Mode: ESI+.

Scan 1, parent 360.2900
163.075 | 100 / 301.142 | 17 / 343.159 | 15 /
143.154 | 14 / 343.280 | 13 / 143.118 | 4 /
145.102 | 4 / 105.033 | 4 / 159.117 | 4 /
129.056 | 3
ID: Tentative composition C23H38NO2+. (p = 0.81). RT = 228 s.
Fragment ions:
163.075 C10H11O2+ (loss of C13H27N)

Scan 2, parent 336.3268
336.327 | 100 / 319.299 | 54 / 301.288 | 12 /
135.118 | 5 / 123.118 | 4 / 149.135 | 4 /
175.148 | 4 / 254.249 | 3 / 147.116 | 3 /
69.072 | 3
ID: Tentative composition C22H42NO+. (p = 0.82). RT = 230 s.
Fragment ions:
123.118 C9H15+
135.118 C10H15+
147.116 C11H15+ (loss of C11H27NO)
175.148 C13H19+ (loss of C9H23NO)
254.249 C16H32NO+ (loss of C6H10)
301.288 C22H37+ (loss of H2O + NH3)
319.299 C22H39O+ (loss of NH3)
336.327 C22H42NO+ (precursor)

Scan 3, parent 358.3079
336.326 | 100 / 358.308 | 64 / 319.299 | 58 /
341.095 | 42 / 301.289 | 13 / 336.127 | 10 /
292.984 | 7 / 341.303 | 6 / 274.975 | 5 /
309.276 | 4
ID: Tentative composition C22H41NNaO+. This ion alone may not settle the call. RT = 230 s

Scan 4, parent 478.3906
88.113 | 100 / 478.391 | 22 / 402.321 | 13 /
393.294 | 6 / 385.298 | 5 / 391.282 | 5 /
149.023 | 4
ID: Tentative composition C29H52NO4+. (p = 0.74). RT = 232 s.
Fragment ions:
88.113 C5H14N+
391.282 C24H39O4+ (loss of C5H13N)
478.391 C29H52NO4+ (precursor)

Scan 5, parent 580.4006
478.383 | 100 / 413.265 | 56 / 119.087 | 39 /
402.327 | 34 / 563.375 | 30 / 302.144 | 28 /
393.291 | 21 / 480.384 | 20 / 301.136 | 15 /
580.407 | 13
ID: Mass differences fit NH3 to 563.375. Fragments with one fitting formula: 119.087 C9H11+. Formula candidates: C31H54N3O7+ (score 0.10, explains 86%). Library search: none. RT = 233 s

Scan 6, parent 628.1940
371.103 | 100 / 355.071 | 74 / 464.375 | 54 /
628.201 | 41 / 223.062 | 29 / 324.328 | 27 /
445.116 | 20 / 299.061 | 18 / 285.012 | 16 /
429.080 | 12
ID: Likely siloxane background ion. (p = 0.95). RT = 236 s

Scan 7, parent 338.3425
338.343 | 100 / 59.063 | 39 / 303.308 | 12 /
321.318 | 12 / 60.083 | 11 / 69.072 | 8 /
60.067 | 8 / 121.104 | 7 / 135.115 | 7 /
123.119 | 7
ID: Ion formula C22H44NO+; adduct and structure open. RT = 239 s

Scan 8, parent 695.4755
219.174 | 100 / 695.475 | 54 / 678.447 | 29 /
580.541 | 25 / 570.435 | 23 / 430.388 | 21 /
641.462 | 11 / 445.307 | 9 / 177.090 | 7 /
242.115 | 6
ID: Tentative composition C40H63N4O6+. (p = 0.51). RT = 241 s.
Fragment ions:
219.174 C15H23O+
242.115 C10H16N3O4+
430.388 C25H52NO4+
445.307 C26H41N2O4+
641.462 C37H61N4O5+ (loss of C3H2O)
678.447 C40H60N3O6+ (loss of NH3)
695.475 C40H63N4O6+ (precursor)

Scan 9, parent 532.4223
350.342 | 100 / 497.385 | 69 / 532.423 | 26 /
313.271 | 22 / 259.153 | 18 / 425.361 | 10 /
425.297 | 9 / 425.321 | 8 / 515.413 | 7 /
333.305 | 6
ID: Mass differences fit H2O + NH3 to 497.385. Formula: undetermined. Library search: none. RT = 245 s

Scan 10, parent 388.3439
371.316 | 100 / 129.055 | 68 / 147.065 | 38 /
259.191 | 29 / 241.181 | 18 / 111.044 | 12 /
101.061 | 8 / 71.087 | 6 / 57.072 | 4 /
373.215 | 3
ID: [M+NH4]+ of C22H42O4; probably Di(2-ethylhexyl) adipate, CCCCC(CC)COC(=O)CCCCC(=O)OCC(CC)CCCC or a near isomer. (p = 0.74). RT = 250 s.
Fragment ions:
111.044 C6H7O2+
129.055 C6H9O3+
147.065 C6H11O4+
259.191 C14H27O4+ (loss of C8H19N)
371.316 C22H43O4+ (loss of NH3)
Ranked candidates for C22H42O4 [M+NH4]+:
Di(2-ethylhexyl) adipate, CCCCC(CC)COC(=O)CCCCC(=O)OCC(CC)CCCC, p=0.42
Dioctyl adipate, CCCCCCCCOC(=O)CCCCC(=O)OCCCCCCCC, p=0.07
none of these, p=0.51

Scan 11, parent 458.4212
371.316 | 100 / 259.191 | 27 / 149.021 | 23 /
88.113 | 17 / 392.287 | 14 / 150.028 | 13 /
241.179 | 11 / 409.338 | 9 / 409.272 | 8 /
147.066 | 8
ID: Fragments with one fitting formula: 88.113 C5H14N+. Formula candidates: C27H56NO4+ (score 0.38, explains 46%). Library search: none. RT = 250 s

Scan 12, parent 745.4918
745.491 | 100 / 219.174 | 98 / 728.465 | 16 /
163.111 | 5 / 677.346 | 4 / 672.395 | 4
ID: Tentatively CC(C)(C)c1cc(Cn2c(=O)n(Cc3cc(C(C)(C)C)c(O)c(C(C)(C)C)c3)c(=O)n(Cc3cc(C(C)(C)C)c(O)c(C(C)(C)C)c3)c2=O)ccc1O (C44H61N3O6, [M+NH4]+). Class: Benzene and substituted derivatives. (p = 0.67). RT = 251 s.
Fragment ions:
163.111 C11H15O+
219.174 C15H23O+
728.465 C44H62N3O6+ (loss of NH3)
745.491 C44H65N4O6+ (precursor)
Ranked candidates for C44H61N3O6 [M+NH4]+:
CC(C)(C)c1cc(Cn2c(=O)n(Cc3cc(C(C)(C)C)c(O)c(C(C)(C)C)c3)c(=O)n(Cc3cc(C(C)(C)C)c(O)c(C(C)(C)C)c3)c2=O)ccc1O, p=0.67
none of these, p=0.33

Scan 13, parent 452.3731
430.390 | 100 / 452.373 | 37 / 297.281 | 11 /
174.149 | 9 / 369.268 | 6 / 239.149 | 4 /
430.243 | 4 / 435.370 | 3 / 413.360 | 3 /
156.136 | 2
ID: Ion formula C25H51NNaO4+; adduct and structure open. This ion alone may not settle the call. Some main peaks are unassigned, so the spectrum may be mixed. RT = 256 s

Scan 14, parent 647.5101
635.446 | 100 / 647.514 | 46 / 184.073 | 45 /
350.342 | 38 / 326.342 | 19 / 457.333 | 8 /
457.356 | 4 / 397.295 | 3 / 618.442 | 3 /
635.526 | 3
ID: Tentative composition C35H72N2O6P+. (p = 0.51). RT = 258 s.
Fragment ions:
184.073 C5H15NO4P+
326.342 C21H44NO+
350.342 C23H44NO+
647.514 C35H72N2O6P+ (precursor)

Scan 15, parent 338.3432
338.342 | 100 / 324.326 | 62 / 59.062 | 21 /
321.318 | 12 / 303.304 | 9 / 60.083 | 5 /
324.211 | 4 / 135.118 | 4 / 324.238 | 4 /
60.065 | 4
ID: Ion C22H44NO+, likely [M+H]+ of C22H43NO; structure open. (p = 0.75). RT = 260 s.
Fragment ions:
135.118 C10H15+
303.304 C22H39+ (loss of H2O + NH3)
321.318 C22H41O+ (loss of NH3)
324.326 C21H42NO+ (loss of CH2)
338.342 C22H44NO+ (precursor)

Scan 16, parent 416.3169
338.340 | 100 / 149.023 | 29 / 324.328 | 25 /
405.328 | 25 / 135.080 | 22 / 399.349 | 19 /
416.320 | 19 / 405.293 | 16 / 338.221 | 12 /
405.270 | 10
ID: Tentative composition C26H42NO3+. Some main peaks are unassigned, so the spectrum may be mixed. RT = 261 s

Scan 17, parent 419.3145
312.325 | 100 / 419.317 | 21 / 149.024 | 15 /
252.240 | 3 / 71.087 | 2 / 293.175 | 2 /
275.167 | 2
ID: Ion formula C26H43O4+; adduct and structure open. A better scan would help confirm this. Some main peaks are unassigned, so the spectrum may be mixed. RT = 263 s

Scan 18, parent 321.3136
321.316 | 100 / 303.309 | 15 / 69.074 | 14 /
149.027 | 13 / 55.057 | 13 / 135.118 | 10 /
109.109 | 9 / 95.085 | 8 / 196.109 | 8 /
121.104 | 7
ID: Fragments with one fitting formula: 135.118 C10H15+. Formula: undetermined. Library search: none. RT = 267 s

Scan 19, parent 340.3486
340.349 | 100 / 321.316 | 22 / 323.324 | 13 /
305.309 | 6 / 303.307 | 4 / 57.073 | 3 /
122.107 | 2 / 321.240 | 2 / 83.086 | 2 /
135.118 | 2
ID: Fragments with one fitting formula: 135.118 C10H15+, 83.086 C6H11+. Formula: undetermined. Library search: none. RT = 267 s

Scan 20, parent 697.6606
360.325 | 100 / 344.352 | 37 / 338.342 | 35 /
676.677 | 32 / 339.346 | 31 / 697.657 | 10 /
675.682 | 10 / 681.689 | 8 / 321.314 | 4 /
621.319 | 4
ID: Probably FA 22:1 amide, C22H43NO, as [2M+Na]+. This ion alone may not settle the call. (p = 0.81). RT = 269 s.
Fragment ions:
338.342 C22H44NO+
344.352 C21H46NO2+
697.657 C44H86N2NaO2+ (precursor)

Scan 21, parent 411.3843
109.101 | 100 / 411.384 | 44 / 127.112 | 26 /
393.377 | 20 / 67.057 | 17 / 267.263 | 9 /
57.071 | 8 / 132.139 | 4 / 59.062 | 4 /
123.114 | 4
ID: Ion formula C26H51O3+; adduct and structure open. A better scan would help confirm this. (p = 0.95). RT = 272 s.
Fragment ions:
57.071 C4H9+
109.101 C8H13+
127.112 C8H15O+
411.384 C26H51O3+ (precursor)

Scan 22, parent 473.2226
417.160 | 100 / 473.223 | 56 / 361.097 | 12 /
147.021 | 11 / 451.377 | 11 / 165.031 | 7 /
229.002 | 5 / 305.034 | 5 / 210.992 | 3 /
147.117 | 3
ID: Mass differences fit C4H8 to 417.160. Formula candidates: C23H39O6P2+ (score 0.21, explains 84%). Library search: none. RT = 273 s

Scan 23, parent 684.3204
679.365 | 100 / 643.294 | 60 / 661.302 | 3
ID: Tentative composition C35H53NNaO7P2+. This ion alone may not settle the call. Some main peaks are unassigned, so the spectrum may be mixed. RT = 274 s

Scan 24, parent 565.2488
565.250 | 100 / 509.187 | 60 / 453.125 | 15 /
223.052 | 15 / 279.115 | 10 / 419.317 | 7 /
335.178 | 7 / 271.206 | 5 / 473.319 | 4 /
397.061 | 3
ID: Tentative composition C29H43O7P2+. (p = 0.58). RT = 278 s.
Fragment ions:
223.052 C11H12O3P+
271.206 C19H27O+
279.115 C15H20O3P+
397.061 C17H19O7P2+ (loss of C12H24)
419.317 C26H43O4+ (loss of C3O3P2)
453.125 C21H27O7P2+ (loss of C8H16)
509.187 C25H35O7P2+ (loss of C4H8)
565.250 C29H43O7P2+ (precursor)

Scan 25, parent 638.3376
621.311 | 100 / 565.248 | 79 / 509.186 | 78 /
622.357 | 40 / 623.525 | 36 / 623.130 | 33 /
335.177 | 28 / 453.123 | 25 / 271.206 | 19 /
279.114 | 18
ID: Tentative composition C33H54NO7P2+. (p = 0.59). RT = 278 s.
Fragment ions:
271.206 C19H27O+
453.123 C21H27O7P2+ (loss of C12H27N)
509.186 C25H35O7P2+ (loss of C8H19N)
565.248 C29H43O7P2+ (loss of C4H11N)
621.311 C33H51O7P2+ (loss of NH3)
Ranked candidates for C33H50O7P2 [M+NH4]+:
CC(C)(C)c1ccc(OP2OCC3(CO2)COP(=O)(Oc2ccc(C(C)(C)C)cc2C(C)(C)C)OC3)c(C(C)(C)C)c1, p=0.39
none of these, p=0.61

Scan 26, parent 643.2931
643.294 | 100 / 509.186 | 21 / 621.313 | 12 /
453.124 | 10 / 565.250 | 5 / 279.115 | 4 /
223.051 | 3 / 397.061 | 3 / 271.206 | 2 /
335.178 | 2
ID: Ion C33H50NaO7P2+, likely [M+Na]+ of C33H50O7P2; structure open. (p = 0.71). RT = 278 s.
Ranked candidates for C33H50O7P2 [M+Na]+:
CC(C)(C)c1ccc(OP2(=O)CC3(CO2)COP(=O)(Oc2ccc(C(C)(C)C)cc2C(C)(C)C)OC3)c(C(C)(C)C)c1 (in silico), p=0.09
CC(C)(C)c1ccc(OP2OCC3(CO2)COP(=O)(Oc2ccc(C(C)(C)C)cc2C(C)(C)C)OC3)c(C(C)(C)C)c1, p=0.07
none of these, p=0.84

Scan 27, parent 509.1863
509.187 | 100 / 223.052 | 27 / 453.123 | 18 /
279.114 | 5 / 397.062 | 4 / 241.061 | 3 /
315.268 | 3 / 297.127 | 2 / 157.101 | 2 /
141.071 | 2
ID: Likely metal adduct ion. (p = 0.66). RT = 280 s

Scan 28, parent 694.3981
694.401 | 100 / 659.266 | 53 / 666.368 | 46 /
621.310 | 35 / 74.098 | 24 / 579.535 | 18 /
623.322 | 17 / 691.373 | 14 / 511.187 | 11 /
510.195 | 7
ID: Mass differences fit C2H4 to 666.368. Fragments with one fitting formula: 74.098 C4H12N+. Formula: undetermined. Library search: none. RT = 281 s

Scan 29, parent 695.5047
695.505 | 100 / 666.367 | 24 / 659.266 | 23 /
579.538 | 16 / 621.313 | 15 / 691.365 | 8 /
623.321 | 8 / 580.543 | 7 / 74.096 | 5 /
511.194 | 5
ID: Fragments with one fitting formula: 74.096 C4H12N+. Formula: undetermined. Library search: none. RT = 281 s

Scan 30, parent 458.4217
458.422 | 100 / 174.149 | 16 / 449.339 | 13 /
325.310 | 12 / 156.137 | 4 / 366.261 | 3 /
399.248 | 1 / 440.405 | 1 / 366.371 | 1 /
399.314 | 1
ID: Ion C27H56NO4+, likely [M+H]+ of C27H55NO4; structure open. Class: Fatty Acyls. (p = 0.86). RT = 296 s.
Fragment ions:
156.137 C9H18NO+
174.149 C9H20NO2+
325.310 C21H41O2+ (loss of C6H15NO2)
366.371 C24H48NO+ (loss of C3H8O3)
458.422 C27H56NO4+ (precursor)

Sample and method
Organism: Mus musculus
Material: retinal tissue
Genotype: wild type
Time: 1 year old
Data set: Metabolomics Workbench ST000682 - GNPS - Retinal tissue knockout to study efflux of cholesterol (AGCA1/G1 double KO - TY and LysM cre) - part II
